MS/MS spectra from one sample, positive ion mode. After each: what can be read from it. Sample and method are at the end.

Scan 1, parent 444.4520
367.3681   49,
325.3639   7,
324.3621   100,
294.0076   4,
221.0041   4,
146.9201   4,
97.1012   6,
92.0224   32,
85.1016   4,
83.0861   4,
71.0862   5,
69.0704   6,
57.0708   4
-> Fragments with one fitting formula: 97.1012 C7H13+, 71.0862 C5H11+, 69.0704 C5H9+. It comes off at 704 s.

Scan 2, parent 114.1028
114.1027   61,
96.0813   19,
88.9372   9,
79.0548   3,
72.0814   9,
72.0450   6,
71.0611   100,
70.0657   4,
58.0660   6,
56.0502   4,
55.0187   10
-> Likely formula C5H11N3 ([M+H]+, ion C5H12N3+). Confidence 0.73. It comes off at 706 s.
Peak assignments: 58.0660 = C3H8N+ (loss of C2H4N2); 70.0657 = C4H8N+ (loss of CH4N2); 71.0611 = C3H7N2+ (loss of C2H5N); 72.0814 = C4H10N+ (loss of CH2N2); 114.1027 = C5H12N3+ (precursor)

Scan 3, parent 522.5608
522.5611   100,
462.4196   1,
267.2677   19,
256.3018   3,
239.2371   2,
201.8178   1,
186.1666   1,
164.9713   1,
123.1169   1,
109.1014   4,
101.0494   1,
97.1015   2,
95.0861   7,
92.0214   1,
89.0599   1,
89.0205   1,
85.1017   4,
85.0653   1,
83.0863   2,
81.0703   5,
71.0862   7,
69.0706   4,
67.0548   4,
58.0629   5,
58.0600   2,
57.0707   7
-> Fragments with one fitting formula: 123.1169 C9H15+, 109.1014 C8H13+, 97.1015 C7H13+, 95.0861 C7H11+, 89.0599 C4H9O2+, 85.1017 C6H13+, 85.0653 C5H9O+, 83.0863 C6H11+, 81.0703 C6H9+, 71.0862 C5H11+, 69.0706 C5H9+, 67.0548 C5H7+. It comes off at 714 s.

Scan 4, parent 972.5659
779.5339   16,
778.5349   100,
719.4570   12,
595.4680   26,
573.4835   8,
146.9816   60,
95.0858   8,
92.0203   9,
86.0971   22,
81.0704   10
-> Fragments with one fitting formula: 95.0858 C7H11+, 86.0971 C5H12N+, 81.0704 C6H9+. It comes off at 708 s.

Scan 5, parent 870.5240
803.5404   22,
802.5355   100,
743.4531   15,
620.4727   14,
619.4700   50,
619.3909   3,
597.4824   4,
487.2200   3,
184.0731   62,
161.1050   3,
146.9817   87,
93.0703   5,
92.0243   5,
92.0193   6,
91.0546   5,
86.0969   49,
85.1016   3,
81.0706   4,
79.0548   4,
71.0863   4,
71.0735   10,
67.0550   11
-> Fragments with one fitting formula: 93.0703 C7H9+, 86.0969 C5H12N+. It comes off at 716 s.

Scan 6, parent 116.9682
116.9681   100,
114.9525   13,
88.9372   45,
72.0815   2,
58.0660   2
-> Reads as inorganic or metal-containing ion. Confidence 0.80. It comes off at 704 s.

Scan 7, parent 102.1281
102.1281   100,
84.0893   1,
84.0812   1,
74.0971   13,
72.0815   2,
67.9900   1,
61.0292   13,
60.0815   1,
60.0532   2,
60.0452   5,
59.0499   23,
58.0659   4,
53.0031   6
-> Ion formula probably C6H16N+. It comes off at 705 s.

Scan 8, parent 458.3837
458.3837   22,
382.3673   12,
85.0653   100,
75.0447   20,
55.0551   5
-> Ion formula probably C26H52NO5+. Confidence 0.80. It comes off at 705 s.
Peak assignments: 55.0551 = C4H7+; 75.0447 = C3H7O2+; 85.0653 = C5H9O+; 458.3837 = C26H52NO5+ (precursor)

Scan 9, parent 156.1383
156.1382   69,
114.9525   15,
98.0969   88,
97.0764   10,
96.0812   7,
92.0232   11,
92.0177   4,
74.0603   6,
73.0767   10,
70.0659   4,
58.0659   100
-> Tentatively Triacetonamine, CC1(C)CC(=O)CC(C)(C)N1 (C9H17NO, [M+H]+). Confidence 0.66. It comes off at 706 s.
Candidates for C9H17NO [M+H]+, with the chance of each: Triacetonamine, CC1(C)CC(=O)CC(C)(C)N1, p=0.66; not listed, p=0.34
Peak assignments: 58.0659 = C3H8N+ (loss of C6H10O); 74.0603 = C3H8NO+ (loss of C6H10); 96.0812 = C6H10N+ (loss of C3H8O); 98.0969 = C6H12N+ (loss of C3H6O); 156.1382 = C9H18NO+ (precursor)

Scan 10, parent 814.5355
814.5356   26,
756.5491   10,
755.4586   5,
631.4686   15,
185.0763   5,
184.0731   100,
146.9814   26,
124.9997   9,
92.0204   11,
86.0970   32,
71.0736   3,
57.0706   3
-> Ion formula probably C45H78NNaO8P+. Class: Glycerophospholipids. Confidence 0.67. It comes off at 704 s.
Peak assignments: 86.0970 = C5H12N+; 146.9814 = C2H5NaO4P+; 631.4686 = C33H69NaO7P+; 814.5356 = C45H78NNaO8P+ (precursor)

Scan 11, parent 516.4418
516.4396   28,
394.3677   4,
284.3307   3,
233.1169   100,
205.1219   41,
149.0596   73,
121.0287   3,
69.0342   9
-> Ion formula probably C33H58NO3+. Confidence 0.60. It comes off at 706 s.
Peak assignments: 69.0342 = C4H5O+; 149.0596 = C9H9O2+; 205.1219 = C13H17O2+; 516.4396 = C33H58NO3+ (precursor)

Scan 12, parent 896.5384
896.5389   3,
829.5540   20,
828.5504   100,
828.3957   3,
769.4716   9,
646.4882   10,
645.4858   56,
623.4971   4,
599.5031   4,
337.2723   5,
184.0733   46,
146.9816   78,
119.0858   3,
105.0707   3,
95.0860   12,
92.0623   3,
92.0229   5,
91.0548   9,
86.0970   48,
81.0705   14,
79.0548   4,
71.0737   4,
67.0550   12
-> Fragments with one fitting formula: 95.0860 C7H11+, 91.0548 C7H7+, 86.0970 C5H12N+, 81.0705 C6H9+. It comes off at 711 s.

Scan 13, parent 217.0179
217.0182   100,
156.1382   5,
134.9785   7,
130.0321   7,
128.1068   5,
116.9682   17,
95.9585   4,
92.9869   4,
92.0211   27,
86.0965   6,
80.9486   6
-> No confident match or formula. It comes off at 716 s.

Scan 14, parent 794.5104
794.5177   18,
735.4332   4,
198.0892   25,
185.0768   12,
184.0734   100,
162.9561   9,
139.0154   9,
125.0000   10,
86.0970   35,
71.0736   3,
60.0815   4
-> A weak lead: PC 34:3, C42H78NO8P, [M+K]+. This ion alone may not settle the call. Confidence 0.65. It comes off at 714 s.
Peak assignments: 60.0815 = C3H10N+; 86.0970 = C5H12N+; 162.9561 = C2H5KO4P+; 794.5177 = C42H78KNO8P+ (precursor)

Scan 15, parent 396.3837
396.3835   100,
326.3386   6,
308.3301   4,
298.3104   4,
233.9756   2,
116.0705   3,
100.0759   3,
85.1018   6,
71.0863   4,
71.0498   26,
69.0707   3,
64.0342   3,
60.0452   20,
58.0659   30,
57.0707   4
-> Ion formula probably C25H50NO2+. Confidence 0.85. It comes off at 715 s.
Peak assignments: 57.0707 = C4H9+; 58.0659 = C3H8N+; 60.0452 = C2H6NO+; 69.0707 = C5H9+; 71.0498 = C4H7O+; 71.0863 = C5H11+; 85.1018 = C6H13+; 100.0759 = C5H10NO+; 116.0705 = C5H10NO2+; 298.3104 = C19H40NO+ (loss of C6H10O); 396.3835 = C25H50NO2+ (precursor)

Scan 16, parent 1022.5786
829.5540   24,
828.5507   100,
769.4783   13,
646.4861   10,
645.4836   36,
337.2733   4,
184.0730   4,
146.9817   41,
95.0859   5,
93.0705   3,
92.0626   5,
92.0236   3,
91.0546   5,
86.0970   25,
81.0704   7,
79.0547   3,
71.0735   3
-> Fragments with one fitting formula: 86.0970 C5H12N+, 81.0704 C6H9+. It comes off at 712 s.

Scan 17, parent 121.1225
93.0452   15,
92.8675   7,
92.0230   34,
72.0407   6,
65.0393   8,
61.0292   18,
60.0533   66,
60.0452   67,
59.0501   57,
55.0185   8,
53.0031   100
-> Not annotated. It comes off at 714 s.

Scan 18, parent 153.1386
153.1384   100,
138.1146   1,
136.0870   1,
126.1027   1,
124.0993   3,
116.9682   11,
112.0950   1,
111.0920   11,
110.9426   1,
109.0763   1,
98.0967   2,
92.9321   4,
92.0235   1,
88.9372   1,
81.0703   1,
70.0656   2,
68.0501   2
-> Composition C9H17N2+; not identified further. Confidence 0.99. It comes off at 706 s.
Peak assignments: 68.0501 = C4H6N+ (loss of C5H11N); 70.0656 = C4H8N+ (loss of C5H9N); 81.0703 = C6H9+ (loss of C3H8N2); 98.0967 = C6H12N+ (loss of C3H5N); 109.0763 = C6H9N2+ (loss of C3H8); 111.0920 = C6H11N2+ (loss of C3H6); 153.1384 = C9H17N2+ (precursor)

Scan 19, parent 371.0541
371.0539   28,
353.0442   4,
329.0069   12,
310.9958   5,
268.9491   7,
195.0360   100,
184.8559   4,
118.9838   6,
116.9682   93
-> Reads as metal adduct ion. Confidence 0.78. It comes off at 703 s.

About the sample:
Organism or sample type: Homo sapiens
MS platform: Q-Exactive MS
Study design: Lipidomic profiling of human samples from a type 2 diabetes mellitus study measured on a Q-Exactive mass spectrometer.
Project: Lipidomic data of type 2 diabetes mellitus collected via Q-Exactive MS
